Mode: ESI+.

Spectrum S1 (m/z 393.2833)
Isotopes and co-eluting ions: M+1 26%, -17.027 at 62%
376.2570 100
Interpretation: Ion formula probably C21H37N4O3+. This ion alone may not settle the call. (p = 0.55). RT = 62 s Energy setting: 27.
Peak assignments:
- m/z 376.2570 C21H34N3O3+ (NH3 lost)

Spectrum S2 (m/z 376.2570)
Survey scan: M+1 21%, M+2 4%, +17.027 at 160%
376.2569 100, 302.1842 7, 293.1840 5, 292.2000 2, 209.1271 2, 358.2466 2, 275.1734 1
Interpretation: [M+H]+ of C21H33N3O3, probably CC(C)(C)C(=O)Nc1cc(NC(=O)C(C)(C)C)cc(NC(=O)C(C)(C)C)c1. (p = 0.76). RT = 63 s Energy setting: 27.
Peak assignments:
- m/z 376.2569 C21H34N3O3+ precursor
- m/z 358.2466 C21H32N3O2+ (H2O lost)
- m/z 302.1842 C17H24N3O2+ (C4H10O lost)
- m/z 293.1840 C16H25N2O3+ (C5H9N lost)
- m/z 292.2000 C16H26N3O2+ (C5H8O lost)
- m/z 275.1734 C16H23N2O2+
- m/z 209.1271 C11H17N2O2+
Ranked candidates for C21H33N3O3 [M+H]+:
- 76% CC(C)(C)C(=O)Nc1cc(NC(=O)C(C)(C)C)cc(NC(=O)C(C)(C)C)c1
- 24% none of these

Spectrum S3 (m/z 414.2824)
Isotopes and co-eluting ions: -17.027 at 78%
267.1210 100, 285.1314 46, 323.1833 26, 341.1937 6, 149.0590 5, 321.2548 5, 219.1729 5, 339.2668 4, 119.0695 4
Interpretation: Composition C22H40NO6+; not identified further. Much of the strong signal is not assigned to this ion. RT = 71 s Energy setting: 27.

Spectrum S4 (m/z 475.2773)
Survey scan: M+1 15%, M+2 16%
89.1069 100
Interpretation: Ion formula probably C24H40N2NaO6+. This ion alone may not settle the call. (p = 0.67). RT = 63 s Energy setting: 27.
Peak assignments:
- m/z 89.1069 C4H13N2+

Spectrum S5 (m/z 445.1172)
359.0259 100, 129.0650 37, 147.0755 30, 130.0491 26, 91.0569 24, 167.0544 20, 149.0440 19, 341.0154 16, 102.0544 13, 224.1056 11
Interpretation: Likely siloxane background ion. (p = 0.95) The spectrum may be mixed. RT = 60 s Energy setting: 27.

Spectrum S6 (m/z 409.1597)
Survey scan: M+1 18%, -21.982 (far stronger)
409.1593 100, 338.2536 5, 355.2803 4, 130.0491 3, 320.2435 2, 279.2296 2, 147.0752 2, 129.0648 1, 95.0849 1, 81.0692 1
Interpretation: Ion formula probably C22H26NaO6+. This ion alone may not settle the call. RT = 60 s Energy setting: 27.

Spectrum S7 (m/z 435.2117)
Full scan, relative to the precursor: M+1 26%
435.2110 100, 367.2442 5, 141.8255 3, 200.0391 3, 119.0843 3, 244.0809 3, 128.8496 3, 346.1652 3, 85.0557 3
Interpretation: Ion formula probably C22H36KO6+. This ion alone may not settle the call. RT = 67 s Energy setting: 27.

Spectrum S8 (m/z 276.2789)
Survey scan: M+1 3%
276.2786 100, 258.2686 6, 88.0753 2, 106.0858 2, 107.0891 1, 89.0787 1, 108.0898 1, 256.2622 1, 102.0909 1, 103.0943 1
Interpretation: Losses from the precursor: H2O to 258.2686. Formula: undetermined. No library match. RT = 64 s Energy setting: 27.

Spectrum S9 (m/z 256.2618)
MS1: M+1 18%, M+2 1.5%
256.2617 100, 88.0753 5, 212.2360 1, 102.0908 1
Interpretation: Ion formula probably C16H34NO+. (p = 0.80). RT = 76 s Energy setting: 27.
Peak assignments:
- m/z 256.2617 C16H34NO+ precursor
- m/z 212.2360 C14H30N+ (C2H4O lost)
- m/z 102.0908 C5H12NO+
- m/z 88.0753 C4H10NO+
Ranked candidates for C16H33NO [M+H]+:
- 12% Palmitamide, CCCCCCCCCCCCCCCC(N)=O
- 4% 4-Dodecylmorpholine, CCCCCCCCCCCCN1CCOCC1
- 84% none of these

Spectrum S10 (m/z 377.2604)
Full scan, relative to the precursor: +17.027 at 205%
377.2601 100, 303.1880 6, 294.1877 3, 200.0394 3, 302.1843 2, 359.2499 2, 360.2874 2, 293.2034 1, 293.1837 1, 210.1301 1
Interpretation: Ion formula probably C21H34N3O3+. What was isolated is the M+1 isotope of that ion. RT = 65 s Energy setting: 27.

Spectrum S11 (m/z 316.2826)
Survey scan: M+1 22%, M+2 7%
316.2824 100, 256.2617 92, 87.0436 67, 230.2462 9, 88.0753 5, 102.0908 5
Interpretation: [M+H]+ of C18H37NO3; a weak lead is 2-[dodecyl(2-hydroxyethyl)amino]ethyl acetate, CCCCCCCCCCCCN(CCO)CCOC(C)=O or something close to it. (p = 0.59). RT = 72 s Energy setting: 27.
Peak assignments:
- m/z 316.2824 C18H38NO3+ precursor
- m/z 256.2617 C16H34NO+ (C2H4O2 lost)
- m/z 230.2462 C14H32NO+ (C4H6O2 lost)
- m/z 102.0908 C5H12NO+
- m/z 88.0753 C4H10NO+
- m/z 87.0436 C4H7O2+
Ranked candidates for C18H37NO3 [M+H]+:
- 59% 2-[dodecyl(2-hydroxyethyl)amino]ethyl acetate, CCCCCCCCCCCCN(CCO)CCOC(C)=O
- 41% none of these

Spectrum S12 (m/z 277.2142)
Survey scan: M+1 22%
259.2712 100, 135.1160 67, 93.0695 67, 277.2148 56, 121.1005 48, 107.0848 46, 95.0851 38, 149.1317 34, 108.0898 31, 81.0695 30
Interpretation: Ion formula probably C18H29O2+. (p = 0.80). RT = 66 s Energy setting: 27.
Peak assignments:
- m/z 277.2148 C18H29O2+ precursor
- m/z 149.1317 C11H17+
- m/z 135.1160 C10H15+
- m/z 121.1005 C9H13+
- m/z 107.0848 C8H11+
- m/z 95.0851 C7H11+
- m/z 93.0695 C7H9+
- m/z 81.0695 C6H9+

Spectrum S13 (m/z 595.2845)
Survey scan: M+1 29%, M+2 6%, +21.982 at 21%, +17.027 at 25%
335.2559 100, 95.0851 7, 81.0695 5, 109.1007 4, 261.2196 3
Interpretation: Tentatively the lipid LPI 18:3 (C27H47O12P, [M+H]+). This scan alone may not settle the call. (p = 0.58). RT = 74 s Energy setting: 27.
Peak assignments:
- m/z 335.2559 C21H35O3+
- m/z 109.1007 C8H13+
- m/z 95.0851 C7H11+
- m/z 81.0695 C6H9+

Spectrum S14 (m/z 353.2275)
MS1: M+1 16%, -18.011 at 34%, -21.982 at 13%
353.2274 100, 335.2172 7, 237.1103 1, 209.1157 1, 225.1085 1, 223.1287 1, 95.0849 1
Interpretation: Losses from the precursor: H2O to 335.2172. Ranked ion formulas (unconfirmed): C15H33N2O7+ (84% of fragment height). The first would be C15H32N2O7 as [M+H]+. Under C15H33N2O7+: peaks explained: 335.2172 C15H31N2O6+, 225.1085 C7H17N2O6+, 223.1287 C8H19N2O5+, 209.1157 C12H17O3+, 95.0849 C7H11+. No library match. RT = 63 s Energy setting: 27.

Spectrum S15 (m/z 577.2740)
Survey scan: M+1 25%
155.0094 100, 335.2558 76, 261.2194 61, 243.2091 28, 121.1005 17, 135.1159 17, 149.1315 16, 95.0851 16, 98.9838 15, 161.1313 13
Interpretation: Ion formula probably C27H46O11P+. (p = 0.78). RT = 76 s Energy setting: 27.
Peak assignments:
- m/z 335.2558 C21H35O3+
- m/z 261.2194 C18H29O+
- m/z 243.2091 C18H27+
- m/z 161.1313 C12H17+
- m/z 155.0094 C3H8O5P+
- m/z 149.1315 C11H17+
- m/z 135.1159 C10H15+
- m/z 121.1005 C9H13+
- m/z 98.9838 H4O4P+
- m/z 95.0851 C7H11+

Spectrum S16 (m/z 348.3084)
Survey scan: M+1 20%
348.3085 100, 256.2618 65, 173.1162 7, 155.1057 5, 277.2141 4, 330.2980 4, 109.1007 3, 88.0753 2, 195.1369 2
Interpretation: Ion formula probably C19H42NO4+. (p = 0.67). RT = 62 s Energy setting: 27.
Peak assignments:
- m/z 348.3085 C19H42NO4+ precursor
- m/z 330.2980 C19H40NO3+ (H2O lost)
- m/z 256.2618 C16H34NO+ (C3H8O3 lost)
- m/z 173.1162 C9H17O3+
- m/z 155.1057 C9H15O2+
- m/z 109.1007 C8H13+

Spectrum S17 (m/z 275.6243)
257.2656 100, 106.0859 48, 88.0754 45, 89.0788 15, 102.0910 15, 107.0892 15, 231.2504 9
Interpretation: Formula: undetermined. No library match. The spectrum may be mixed. RT = 68 s Energy setting: 27.

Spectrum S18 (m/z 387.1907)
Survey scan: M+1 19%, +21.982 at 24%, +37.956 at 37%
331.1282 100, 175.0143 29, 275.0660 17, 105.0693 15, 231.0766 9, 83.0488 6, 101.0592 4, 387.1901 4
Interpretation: Ion formula probably C21H27N2O5+. This scan alone may not settle the call. (p = 0.75). RT = 74 s Energy setting: 27.
Peak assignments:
- m/z 387.1901 C21H27N2O5+ precursor
- m/z 331.1282 C17H19N2O5+ (C4H8 lost)
- m/z 275.0660 C13H11N2O5+
- m/z 231.0766 C12H11N2O3+
- m/z 105.0693 C8H9+
- m/z 101.0592 C5H9O2+
- m/z 83.0488 C5H7O+

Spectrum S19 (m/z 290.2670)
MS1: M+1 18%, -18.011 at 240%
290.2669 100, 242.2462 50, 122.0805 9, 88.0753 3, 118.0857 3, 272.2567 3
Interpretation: Ion C16H36NO3+, likely [M+H]+ of C16H35NO3; structure open. Likely class: Organonitrogen compounds. (p = 0.80). RT = 75 s Energy setting: 27.
Peak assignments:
- m/z 290.2669 C16H36NO3+ precursor
- m/z 272.2567 C16H34NO2+ (H2O lost)
- m/z 242.2462 C15H32NO+ (CH4O2 lost)
- m/z 122.0805 C4H12NO3+
- m/z 118.0857 C5H12NO2+
- m/z 88.0753 C4H10NO+
Ranked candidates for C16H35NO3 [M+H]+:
- 46% N,N-bis(2-hydroxyethyl)dodecan-1-amine oxide, CCCCCCCCCCCC[N+]([O-])(CCO)CCO
- 54% none of these

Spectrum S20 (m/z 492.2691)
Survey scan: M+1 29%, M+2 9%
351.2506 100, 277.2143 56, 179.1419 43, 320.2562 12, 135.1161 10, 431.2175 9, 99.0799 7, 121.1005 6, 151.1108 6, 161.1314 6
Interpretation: Tentatively the lipid LPE 18:3;O (C23H42NO8P, [M+H]+). (p = 0.67). RT = 63 s Energy setting: 27.
Peak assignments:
- m/z 431.2175 C21H36O7P+ (C2H7NO lost)
- m/z 351.2506 C21H35O4+
- m/z 320.2562 C20H34NO2+
- m/z 277.2143 C18H29O2+
- m/z 179.1419 C12H19O+
- m/z 161.1314 C12H17+
- m/z 151.1108 C10H15O+
- m/z 135.1161 C10H15+
- m/z 121.1005 C9H13+
- m/z 99.0799 C6H11O+

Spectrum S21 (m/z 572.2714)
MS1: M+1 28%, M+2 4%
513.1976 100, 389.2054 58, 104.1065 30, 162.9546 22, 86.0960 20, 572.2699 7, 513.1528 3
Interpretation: Losses from the precursor: C3H9N to 513.1976. Small ions: 104.1065 C5H14NO+, 86.0960 C5H12N+. Commonly read as 104.1065 (choline), though other structures fit. Formula: undetermined. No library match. RT = 61 s Energy setting: 27.

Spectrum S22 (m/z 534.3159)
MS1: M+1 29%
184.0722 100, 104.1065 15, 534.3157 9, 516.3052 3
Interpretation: Likely the lipid PC 18:2 (C26H48NO8P, [M+H]+). (p = 0.87). RT = 66 s Energy setting: 27.
Peak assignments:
- m/z 534.3157 C26H49NO8P+ precursor
- m/z 184.0722 C5H15NO4P+
- m/z 104.1065 C5H14NO+

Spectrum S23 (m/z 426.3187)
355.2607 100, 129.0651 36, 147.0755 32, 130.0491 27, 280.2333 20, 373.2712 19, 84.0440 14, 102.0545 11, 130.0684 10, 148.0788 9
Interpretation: Composition C24H44NO5+; not identified further. This scan alone may not settle the call. (p = 0.97) The spectrum may be mixed. RT = 75 s Energy setting: 27.
Peak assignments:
- m/z 373.2712 C24H37O3+ (2 H2O + NH3 lost)
- m/z 355.2607 C24H35O2+ (H9NO3 lost)

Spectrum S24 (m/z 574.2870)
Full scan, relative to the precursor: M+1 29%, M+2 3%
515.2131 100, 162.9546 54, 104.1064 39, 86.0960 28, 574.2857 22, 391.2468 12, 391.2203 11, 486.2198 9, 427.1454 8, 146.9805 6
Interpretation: Losses from the precursor: C3H9N to 515.2131. Small ions: 104.1064 C5H14NO+, 86.0960 C5H12N+. Commonly read as 104.1064 (choline), though other structures fit. Formula: undetermined. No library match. RT = 61 s Energy setting: 27.

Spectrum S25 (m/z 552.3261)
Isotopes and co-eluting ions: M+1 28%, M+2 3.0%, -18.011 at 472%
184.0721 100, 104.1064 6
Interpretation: Tentatively the lipid PC 18:1;O (C26H50NO9P, [M+H]+). (p = 0.71). RT = 61 s Energy setting: 27.
Peak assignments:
- m/z 184.0721 C5H15NO4P+
- m/z 104.1064 C5H14NO+

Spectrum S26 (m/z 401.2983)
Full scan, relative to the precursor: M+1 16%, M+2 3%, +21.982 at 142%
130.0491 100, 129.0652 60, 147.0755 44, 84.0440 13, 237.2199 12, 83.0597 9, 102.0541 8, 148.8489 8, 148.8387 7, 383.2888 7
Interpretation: Ion C21H41N2O5+, likely [M+H]+ of C21H40N2O5; structure open. This scan alone may not settle the call. (p = 0.90). RT = 62 s Energy setting: 27.
Peak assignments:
- m/z 383.2888 C21H39N2O4+ (H2O lost)
- m/z 237.2199 C16H29O+
- m/z 147.0755 C5H11N2O3+
- m/z 130.0491 C5H8NO3+
- m/z 129.0652 C5H9N2O2+
- m/z 102.0541 C4H8NO2+
- m/z 84.0440 C4H6NO+
- m/z 83.0597 C4H7N2+
Ranked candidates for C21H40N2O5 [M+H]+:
- 7% CCCCCCCCC(O)CCCCCCC(=O)NC(CCC(N)=O)C(=O)O (in silico)
- 6% 3-hydroxyhexadecanoyl glutamine, CCCCCCCCCCCCCC(O)CC(=O)NC(CCC(N)=O)C(=O)O (in silico)
- 4% NC(=O)CCC(NC(=O)CCCCCCCCCCCCCCCO)C(=O)O (in silico)
- 83% none of these

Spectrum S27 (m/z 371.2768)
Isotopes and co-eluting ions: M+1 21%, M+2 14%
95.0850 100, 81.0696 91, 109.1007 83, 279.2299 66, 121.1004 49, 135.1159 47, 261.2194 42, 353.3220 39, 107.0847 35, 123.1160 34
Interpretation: Ion formula probably C21H39O5+. (p = 0.77). RT = 72 s Energy setting: 27.
Peak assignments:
- m/z 279.2299 C18H31O2+ (C3H8O3 lost)
- m/z 261.2194 C18H29O+
- m/z 135.1159 C10H15+
- m/z 123.1160 C9H15+
- m/z 121.1004 C9H13+
- m/z 109.1007 C8H13+
- m/z 107.0847 C8H11+
- m/z 95.0850 C7H11+
- m/z 81.0696 C6H9+

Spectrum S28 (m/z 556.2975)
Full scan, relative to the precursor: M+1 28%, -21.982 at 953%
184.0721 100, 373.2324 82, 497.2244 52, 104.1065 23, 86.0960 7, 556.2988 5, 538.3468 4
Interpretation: Ion formula probably C26H48NNaO8P+. Likely class: Glycerophospholipids. This ion alone may not settle the call. (p = 0.86). RT = 62 s Energy setting: 27.
Peak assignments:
- m/z 556.2988 C26H48NNaO8P+ precursor
- m/z 497.2244 C23H39NaO8P+ (C3H9N lost)
- m/z 104.1065 C5H14NO+
- m/z 86.0960 C5H12N+

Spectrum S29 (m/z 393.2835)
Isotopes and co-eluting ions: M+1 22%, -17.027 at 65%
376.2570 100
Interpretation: Ion formula probably C21H37N4O3+. This ion alone may not settle the call. (p = 0.70). RT = 72 s Energy setting: 27.
Peak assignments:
- m/z 376.2570 C21H34N3O3+ (NH3 lost)

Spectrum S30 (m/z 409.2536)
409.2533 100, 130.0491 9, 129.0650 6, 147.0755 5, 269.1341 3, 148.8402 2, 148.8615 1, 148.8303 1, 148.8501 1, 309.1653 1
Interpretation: Small ions: 130.0491 C5H8NO3+. Formula: undetermined. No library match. RT = 69 s Energy setting: 27.

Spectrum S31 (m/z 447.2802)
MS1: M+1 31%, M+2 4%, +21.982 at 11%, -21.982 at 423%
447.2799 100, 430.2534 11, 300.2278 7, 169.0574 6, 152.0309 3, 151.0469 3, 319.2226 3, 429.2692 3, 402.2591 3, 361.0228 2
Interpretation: Ion formula probably C23H40N2NaO5+. This ion alone may not settle the call. (p = 0.78). RT = 75 s Energy setting: 27.
Peak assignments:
- m/z 447.2799 C23H40N2NaO5+ precursor
- m/z 430.2534 C23H37NNaO5+ (NH3 lost)
- m/z 429.2692 C23H38N2NaO4+ (H2O lost)
- m/z 402.2591 C22H37NNaO4+ (CH3NO lost)
- m/z 300.2278 C18H31NNaO+
- m/z 169.0574 C5H10N2NaO3+
- m/z 152.0309 C5H7NNaO3+
- m/z 151.0469 C5H8N2NaO2+

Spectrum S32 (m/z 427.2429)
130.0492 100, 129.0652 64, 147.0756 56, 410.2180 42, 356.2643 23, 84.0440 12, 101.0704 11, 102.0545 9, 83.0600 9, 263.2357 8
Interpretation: Ranked ion formulas (unconfirmed): C21H35N2O7+ (85% of fragment height). Under C21H35N2O7+: main product ions: 410.2180 C21H32NO7+, 263.2357 C18H31O+, 147.0756 C5H11N2O3+, 130.0492 C5H8NO3+, 129.0652 C5H9N2O2+, 102.0545 C4H8NO2+, 101.0704 C4H9N2O+, 84.0440 C4H6NO+, 83.0600 C4H7N2+. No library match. The spectrum may be mixed. RT = 71 s Energy setting: 27.

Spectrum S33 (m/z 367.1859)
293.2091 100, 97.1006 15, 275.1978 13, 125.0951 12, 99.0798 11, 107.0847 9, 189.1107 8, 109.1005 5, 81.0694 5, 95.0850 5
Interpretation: Small ions: 109.1005 C8H13+, 107.0847 C8H11+, 97.1006 C7H13+. Formula: undetermined. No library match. The spectrum may be mixed. RT = 65 s Energy setting: 27.

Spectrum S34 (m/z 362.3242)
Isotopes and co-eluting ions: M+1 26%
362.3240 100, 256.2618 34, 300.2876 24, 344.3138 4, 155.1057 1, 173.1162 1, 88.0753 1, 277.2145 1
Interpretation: Ion formula probably C20H44NO4+. (p = 0.73). RT = 65 s Energy setting: 27.
Peak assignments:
- m/z 362.3240 C20H44NO4+ precursor
- m/z 344.3138 C20H42NO3+ (H2O lost)
- m/z 300.2876 C18H38NO2+ (C2H6O2 lost)
- m/z 256.2618 C16H34NO+

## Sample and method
Sample origin: Helicoverpa armigera
MS platform: Thermo Fusion Tribrid Orbitrap
Sample: material: whole larvae; treatment: artificial diet with rCanPI-7 protease inhibitor; medium: artificial diet; time: early response (0.5-6 h); method: positive mode; sample source: Early
Title: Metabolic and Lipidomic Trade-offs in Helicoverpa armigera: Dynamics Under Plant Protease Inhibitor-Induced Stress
